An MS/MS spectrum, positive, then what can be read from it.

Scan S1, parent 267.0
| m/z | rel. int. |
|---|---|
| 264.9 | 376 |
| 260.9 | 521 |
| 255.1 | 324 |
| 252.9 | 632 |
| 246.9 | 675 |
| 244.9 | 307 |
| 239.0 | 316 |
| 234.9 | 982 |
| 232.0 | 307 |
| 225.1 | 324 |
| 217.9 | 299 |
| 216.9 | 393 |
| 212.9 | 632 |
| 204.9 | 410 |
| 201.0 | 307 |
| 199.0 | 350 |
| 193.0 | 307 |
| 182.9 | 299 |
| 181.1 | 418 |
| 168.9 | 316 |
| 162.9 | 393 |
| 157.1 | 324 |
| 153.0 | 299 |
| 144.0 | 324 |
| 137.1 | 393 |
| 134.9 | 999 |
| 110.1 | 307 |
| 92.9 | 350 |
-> Likely inorganic or metal-containing ion. RT = 1.1 min

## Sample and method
Species named by the depositors: Bryozoan and Tunicates
MS platform: maXis
Preparation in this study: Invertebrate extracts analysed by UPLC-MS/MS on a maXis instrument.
Study design: Extracts of bryozoan and tunicate invertebrates from a reef were profiled by UPLC-MS/MS for molecular networking.
Sample metadata: material: invertebrate extract (bryozoan or tunicate); method: UPLC-MS/MS, maXis
Data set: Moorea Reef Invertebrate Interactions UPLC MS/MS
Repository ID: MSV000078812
